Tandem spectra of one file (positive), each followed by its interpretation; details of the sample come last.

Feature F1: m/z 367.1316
69.0341=218 [C4H5O+]
84.0448=308 [C4H6NO+]
88.0396=231 [C3H6NO2+]
130.0496=1000 [C5H8NO3+]
134.0596=162 [C8H8NO+]
152.0523=93 [C8H10NS+]
162.0212=92 [C5H8NO3S+]
168.0473=494 [C8H10NOS+]
194.0626=130 [C10H12NOS+]
204.1012=383 [C12H14NO2+]
220.0785=176 [C12H14NOS+]
222.0573=211 [C11H12NO2S+]
238.0887=873 [C12H16NO2S+]
239.0838=202 [C11H15N2O2S+]
Interpretation: Tentative composition C17H23N2O5S+. Estimated probability 0.69. Observed at 1744 s.

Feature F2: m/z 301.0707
191.0695=119
217.0488=90 [C12H9O4+ loss of C4H4O2]
259.0591=1000 [C14H11O5+ loss of C2H2O]
301.0696=144 [C16H13O6+ (precursor)]
Interpretation: Tentative composition C16H13O6+. A better scan would help confirm this. Estimated probability 0.86. Observed at 1620 s.

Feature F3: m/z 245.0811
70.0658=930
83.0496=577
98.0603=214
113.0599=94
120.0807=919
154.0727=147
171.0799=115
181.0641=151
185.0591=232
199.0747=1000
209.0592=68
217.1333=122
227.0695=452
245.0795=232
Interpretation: Neutral losses: H2O to 227.0695, CH2O2 to 199.0747, C2H4O2 to 185.0591, CH2O2 + H2O to 181.0641. Small ions: 113.0599 C6H9O2+, 98.0603 C5H8NO+, 83.0496 C5H7O+, 70.0658 C4H8N+. Commonly read as 70.0658 (proline immonium), though other structures fit. Observed at 1689 s.

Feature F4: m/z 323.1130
69.0341=335 [C4H5O+]
86.0604=1000
118.0320=93
152.0523=120
170.0628=126
181.0641=46 [C13H9O+]
185.0591=99 [C12H9O2+]
199.0747=515 [C13H11O2+]
227.0694=514 [C14H11O3+ loss of C2H8O4]
238.0887=95
245.0799=144 [C14H13O4+ loss of C2H6O3]
255.1150=59
Interpretation: Tentative composition C16H19O7+. This ion alone may not settle the call. Estimated probability 0.85. Observed at 1746 s.

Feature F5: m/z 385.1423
84.0449=215 [C4H6NO+]
88.0396=185 [C3H6NO2+]
130.0496=1000 [C5H8NO3+]
134.0593=123 [C8H8NO+]
168.0472=55 [C8H10NOS+]
204.1010=339 [C12H14NO2+]
220.0790=93 [C12H14NOS+]
238.0886=864 [C12H16NO2S+]
297.0884=93 [C13H17N2O4S+ loss of C4H8O2]
307.1098=45 [C15H19N2O3S+ loss of C2H6O3]
Interpretation: Ion C17H25N2O6S+, likely [M+H]+ of C17H24N2O6S; structure open. Estimated probability 0.84. Observed at 1702 s.

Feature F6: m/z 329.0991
99.0602=33
111.0056=104 [C3H4NaO3+]
116.0707=37
186.7903=31
211.0264=29
241.0831=224 [C13H14NaO3+ loss of C3H4O3]
267.0984=371 [C15H16NaO3+ loss of CH2O3]
269.0789=44 [C14H14NaO4+ loss of C2H4O2]
311.0869=342 [C16H16NaO5+ loss of H2O]
329.0981=1000 [C16H18NaO6+ (precursor)]
Interpretation: Ion C16H18NaO6+, likely [M+Na]+ of C16H18O6; structure open. Estimated probability 0.80. Observed at 1740 s.

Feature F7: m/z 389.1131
152.0312=153 [C5H7NNaO3+]
168.0474=152 [C8H10NOS+]
184.0031=163
228.0988=47 [C12H15NNaO2+]
236.0736=77 [C12H14NO2S+]
257.9697=39
260.0710=463 [C12H15NNaO2S+]
262.0495=50 [C11H13NNaO3S+]
301.0970=252 [C14H18N2NaO2S+ loss of C3H4O3]
303.0757=95 [C13H16N2NaO3S+ loss of C4H6O2]
321.0854=44
329.0944=35 [C17H17N2O3S+ loss of H5NaO2]
347.1016=207 [C15H20N2NaO4S+ loss of C2H2O]
389.1127=1000 [C17H22N2NaO5S+ (precursor)]
Interpretation: Tentative composition C17H22N2NaO5S+. Estimated probability 0.53. Observed at 1674 s.

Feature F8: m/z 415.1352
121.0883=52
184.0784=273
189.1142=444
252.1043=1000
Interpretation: Formula candidates: C21H24ClN4OS+, score 0.17; C18H27N2O5S2+, score 0.13. Observed at 1734 s.

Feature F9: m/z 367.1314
59.0499=134 [C3H7O+]
69.0342=554 [C4H5O+]
152.0522=351 [C8H10NS+]
162.0213=154 [C5H8NO3S+]
168.0471=1000 [C8H10NOS+]
194.0626=350 [C10H12NOS+]
204.1010=151 [C12H14NO2+]
206.1167=235 [C12H16NO2+]
221.0737=137 [C11H13N2OS+]
222.0576=558 [C11H12NO2S+]
236.0727=170 [C12H14NO2S+]
238.0885=205 [C12H16NO2S+]
239.0838=437 [C11H15N2O2S+]
281.0932=151 [C13H17N2O3S+ loss of C4H6O2]
Interpretation: Ion C17H23N2O5S+, likely [M+H]+ of C17H22N2O5S; structure open. Estimated probability 0.90. Observed at 1775 s.

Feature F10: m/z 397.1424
69.0342=650 [C4H5O+]
142.0502=84 [C6H8NO3+]
152.0524=154 [C8H10NS+]
160.0599=274 [C6H10NO4+]
168.0473=628 [C8H10NOS+]
170.0630=273 [C8H12NOS+]
192.0321=80 [C6H10NO4S+]
194.0627=571 [C10H12NOS+]
211.0897=123 [C10H15N2OS+]
221.0733=200 [C11H13N2OS+]
222.0574=598 [C11H12NO2S+]
238.0884=286 [C12H16NO2S+]
239.0840=1000 [C11H15N2O2S+]
311.1067=88 [C14H19N2O4S+ loss of C4H6O2]
Interpretation: Ion C18H25N2O6S+, likely [M+H]+ of C18H24N2O6S; structure open. Estimated probability 0.82. Observed at 1758 s.

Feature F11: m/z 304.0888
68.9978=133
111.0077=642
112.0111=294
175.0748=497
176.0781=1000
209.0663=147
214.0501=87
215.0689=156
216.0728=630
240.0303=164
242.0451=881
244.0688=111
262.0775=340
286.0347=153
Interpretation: The ion is C16H15O6+. The selected precursor is its M+1 isotope peak. Observed at 1639 s.

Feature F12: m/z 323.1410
69.0341=335 [C4H5O+]
86.0605=1000 [C4H8NO+]
118.0319=93 [C4H8NOS+]
152.0523=133 [C8H10NS+]
170.0628=118 [C8H12NOS+]
181.0640=83
185.0592=180 [C12H9O2+]
199.0747=910 [C13H11O2+]
227.0694=875
238.0884=100 [C12H16NO2S+ loss of C4H7NO]
245.0800=279
255.1150=65 [C12H19N2O2S+ loss of C4H4O]
Interpretation: Ion C16H23N2O3S+, likely [M+H]+ of C16H22N2O3S; structure open. Estimated probability 0.86. Observed at 1749 s.

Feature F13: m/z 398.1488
182.0489=371 [C6H8N5S+]
248.0956=91
266.1059=1000 [C11H16N5OS+]
398.1478=115 [C16H24N5O5S+ (precursor)]
Interpretation: Likely 2-Methylthioribosyl-trans-zeatin, CSc1nc(NCC=C(C)CO)c2ncn(C3OC(CO)C(O)C3O)c2n1 (C16H23N5O5S, [M+H]+). Estimated probability 0.71. Observed at 1628 s.
Chance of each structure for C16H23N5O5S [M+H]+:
  2-Methylthioribosyl-trans-zeatin, CSc1nc(NCC=C(C)CO)c2ncn(C3OC(CO)C(O)C3O)c2n1 (0.71)
  none of these (0.29)

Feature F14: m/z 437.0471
122.0271=232 [C3H8NO2S+]
130.0499=57 [C5H8NO3+]
162.0214=288 [C5H8NO3S+]
164.0372=49 [C5H10NO3S+]
246.0208=417 [C12H8NO3S+]
274.0158=1000 [C13H8NO4S+]
277.9930=61 [C12H8NO3S2+]
289.9933=125 [C13H8NO3S2+]
305.9871=123 [C13H8NO4S2+]
Interpretation: Ion C18H17N2O7S2+, likely [M+H]+ of C18H16N2O7S2; structure open. Estimated probability 0.88. Observed at 1709 s.

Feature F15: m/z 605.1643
215.0693=430 [C13H11O3+]
243.0636=52 [C14H11O4+]
261.0746=1000 [C14H13O5+]
285.0744=94 [C16H13O5+]
303.0849=329 [C16H15O6+]
Interpretation: Tentative composition C32H29O12+. Estimated probability 0.86. Observed at 1771 s.

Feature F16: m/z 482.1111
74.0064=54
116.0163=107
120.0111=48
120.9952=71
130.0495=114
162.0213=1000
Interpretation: Formula candidates: C21H24NO10S+, score 0.42. Small ions: 130.0495 C5H8NO3+. Observed at 1570 s.

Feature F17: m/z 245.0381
70.0658=634
83.0496=351
98.0602=146
120.0806=733
171.0550=228 [C10H7N2O+ loss of C2H2OS]
184.0627=132 [C11H8N2O+•]
190.0310=148 [C10H8NOS+ loss of C2HNO]
199.0749=353
202.0317=148 [C11H8NOS+ loss of HNCO]
203.0266=925 [C10H7N2OS+ loss of C2H2O]
212.0573=215 [C12H8N2O2+•]
217.0422=566 [C11H9N2OS+ loss of CO]
227.0693=201
245.0371=1000 [C12H9N2O2S+ (precursor)]
Interpretation: Ion C12H9N2O2S+, likely [M+H]+ of C12H8N2O2S; structure open. Estimated probability 0.75. Observed at 1611 s.

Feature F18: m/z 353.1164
69.0341=1000 [C4H5O+]
150.0371=195 [C8H8NS+]
152.0524=429 [C8H10NS+]
160.0420=166 [C6H10NO2S+]
168.0473=653 [C8H10NOS+]
170.0622=109 [C8H12NOS+]
194.0624=280 [C10H12NOS+]
211.0888=111 [C10H15N2OS+]
221.0732=157 [C11H13N2OS+]
222.0577=391 [C11H12NO2S+]
238.0879=111 [C12H16NO2S+]
239.0837=498 [C11H15N2O2S+]
267.0784=168 [C12H15N2O3S+ loss of C4H6O2]
285.0889=100 [C12H17N2O4S+ loss of C4H4O]
Interpretation: Ion C16H21N2O5S+, likely [M+H]+ of C16H20N2O5S; structure open. Estimated probability 0.76. Observed at 1579 s.

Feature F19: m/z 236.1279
71.0498=74 [C4H7O+]
120.0807=1000 [C8H10N+]
165.0782=127 [C9H11NO2+•]
166.0858=571 [C9H12NO2+ loss of C4H6O]
205.1095=122 [C12H15NO2+•]
212.0547=420
218.0877=60
218.1167=124 [C13H16NO2+ loss of H2O]
236.1273=712 [C13H18NO3+ (precursor)]
Interpretation: Tentatively Phe-C4:0, CCCC(=O)NC(Cc1ccccc1)C(=O)O (C13H17NO3, [M+H]+). Estimated probability 0.51. Observed at 1739 s.
Chance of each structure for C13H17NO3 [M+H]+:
  Phe-C4:0, CCCC(=O)NC(Cc1ccccc1)C(=O)O (0.51)
  2-(2-methylpropanoylamino)-3-phenylpropanoic acid, CC(C)C(=O)NC(Cc1ccccc1)C(=O)O (0.18)
  none of these (0.31)

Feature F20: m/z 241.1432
55.0551=412 [C4H7+]
69.0340=88 [C4H5O+]
69.0706=90 [C5H9+]
79.0546=67 [C6H7+]
81.0702=96 [C6H9+]
83.0860=276 [C6H11+]
97.1015=926 [C7H13+]
99.0443=69 [C5H7O2+]
107.0859=181 [C8H11+]
117.0547=415 [C5H9O3+]
125.0959=1000 [C8H13O+]
169.0755=529
195.1492=61
214.1216=276
Interpretation: Tentative composition C13H21O4+. Estimated probability 0.84. Observed at 1553 s.

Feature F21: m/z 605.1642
173.0586=53 [C11H9O2+]
177.0539=41 [C10H9O3+]
201.0538=1000 [C12H9O3+]
227.0330=61 [C13H7O4+]
243.0642=492 [C14H11O4+]
267.0645=42 [C16H11O4+]
285.0745=761 [C16H13O5+]
Interpretation: Tentative composition C32H29O12+. Estimated probability 0.80. Observed at 1679 s.

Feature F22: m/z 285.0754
173.0592=100 [C11H9O2+]
187.0746=183 [C12H11O2+ loss of C4H2O3]
199.0747=76 [C13H11O2+ loss of C3H2O3]
201.0540=1000 [C12H9O3+ loss of C4H4O2]
211.0748=105 [C14H11O2+ loss of C2H2O3]
215.0696=880 [C13H11O3+ loss of C3H2O2]
227.0330=46 [C13H7O4+ loss of C3H6O]
239.0691=179 [C15H11O3+ loss of CH2O2]
239.1169=84
243.0641=189 [C14H11O4+ loss of C2H2O]
261.0751=561
267.0645=529 [C16H11O4+ loss of H2O]
267.1103=62
285.0741=370 [C16H13O5+ (precursor)]
Interpretation: [M+H]+ of C16H12O5; probably Cc1cc(O)c2c(O)cccc2c1-c1cc(=O)cc(O)o1 or a near isomer. Estimated probability 0.71. Observed at 1769 s.
Chance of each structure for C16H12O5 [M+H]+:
  Cc1cc(O)c2c(O)cccc2c1-c1cc(=O)cc(O)o1 (0.29)
  5-[(4-hydroxy-6-oxopyran-2-yl)methyl]-2-methylchromen-4-one, Cc1cc(=O)c2c(Cc3cc(O)cc(=O)o3)cccc2o1 (0.14)
  none of these (0.57)

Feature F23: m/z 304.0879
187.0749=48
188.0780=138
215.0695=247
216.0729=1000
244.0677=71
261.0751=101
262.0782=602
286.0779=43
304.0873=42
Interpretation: Tentative composition C16H15O6+. The selected precursor is its M+1 isotope peak. Observed at 1769 s.

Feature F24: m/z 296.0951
69.0341=1000 [C4H5O+]
130.0650=53 [C9H8N+]
150.0366=77 [C8H8NS+]
168.0472=751 [C8H10NOS+]
182.0625=144 [C9H12NOS+]
208.0789=60 [C11H14NOS+ loss of C3H4O3]
210.0575=326 [C10H12NO2S+ loss of C4H6O2]
236.0723=56 [C12H14NO2S+ loss of C2H4O2]
Interpretation: Tentative composition C14H18NO4S+. Estimated probability 0.68. Observed at 1717 s.

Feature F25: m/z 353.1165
69.0342=1000 [C4H5O+]
116.0340=97 [C4H6NO3+]
150.0368=300 [C8H8NS+]
152.0523=427 [C8H10NS+]
168.0472=608 [C8H10NOS+]
170.0630=128 [C8H12NOS+]
194.0628=277 [C10H12NOS+]
211.0889=87 [C10H15N2OS+]
221.0736=158 [C11H13N2OS+]
222.0575=499 [C11H12NO2S+]
238.0883=109 [C12H16NO2S+]
239.0835=443 [C11H15N2O2S+]
267.0798=227 [C12H15N2O3S+ loss of C4H6O2]
285.0879=62
Interpretation: Ion C16H21N2O5S+, likely [M+H]+ of C16H20N2O5S; structure open. Estimated probability 0.77. Observed at 1600 s.

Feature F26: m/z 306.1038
182.0670=83
186.0624=142 [C8H9N3NaO+]
199.0748=226 [C11H9N3O+•]
200.0783=955 [C9H11N3NaO+]
216.0725=108 [C9H11N3NaO2+ loss of C3H6O3]
218.0892=73 [C9H13N3NaO2+ loss of C3H4O3]
227.0687=128
228.0728=1000 [C10H11N3NaO2+ loss of C2H6O3]
242.0884=151 [C11H13N3NaO2+ loss of CH2O2 + H2O]
245.0792=184
246.0833=955 [C10H13N3NaO3+ loss of C2H4O2]
264.0834=76 [C11H15NNaO5+ loss of CH2N2]
288.0945=104 [C12H15N3NaO4+ loss of H2O]
306.1043=197 [C12H17N3NaO5+ (precursor)]
Interpretation: Tentative composition C12H17N3NaO5+. Estimated probability 0.73. Observed at 1762 s.

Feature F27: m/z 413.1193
118.0648=113 [C8H8N+]
119.0727=77
146.0596=277 [C9H8NO+]
160.0754=111 [C10H10NO+]
165.0602=75
182.0629=1000 [C9H12NOS+]
187.0983=104 [C12H13NO+•]
189.1140=75
208.0409=119 [C10H10NO2S+]
219.0704=74
250.0888=157 [C13H16NO2S+]
282.0605=268 [C13H16NO2S2+]
284.0756=103 [C13H18NO2S2+]
325.1032=66 [C15H21N2O2S2+ loss of C3H4O3]
Interpretation: Tentative composition C18H25N2O5S2+. Estimated probability 0.65. Observed at 1768 s.

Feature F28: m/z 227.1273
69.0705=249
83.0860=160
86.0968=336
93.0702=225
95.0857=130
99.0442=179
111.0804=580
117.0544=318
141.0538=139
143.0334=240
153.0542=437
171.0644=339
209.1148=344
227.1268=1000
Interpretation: Neutral losses: C4H8 to 171.0644, C5H8O4 to 95.0857. Small ions: 117.0544 C5H9O3+, 99.0442 C5H7O2+, 95.0857 C7H11+, 93.0702 C7H9+, 86.0968 C5H12N+, 83.0860 C6H11+, 69.0705 C5H9+. Commonly read as 86.0968 (leucine or isoleucine immonium), though other structures fit. Observed at 1677 s.

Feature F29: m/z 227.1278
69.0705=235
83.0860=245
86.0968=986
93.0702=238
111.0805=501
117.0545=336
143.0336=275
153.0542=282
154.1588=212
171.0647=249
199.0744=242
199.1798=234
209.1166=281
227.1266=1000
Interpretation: Neutral losses: H2O to 209.1166, C4H8 to 171.0647. Small ions: 117.0545 C5H9O3+, 111.0805 C7H11O+, 93.0702 C7H9+, 86.0968 C5H12N+, 83.0860 C6H11+, 69.0705 C5H9+. Commonly read as 86.0968 (leucine or isoleucine immonium), though other structures fit. Observed at 1703 s.

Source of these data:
Organism: Streptomyces coelicolor
MS platform: Diones UltiMate 3000
Preparation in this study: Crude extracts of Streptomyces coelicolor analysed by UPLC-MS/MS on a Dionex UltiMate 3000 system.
Data set: Streptomyces data August 2019
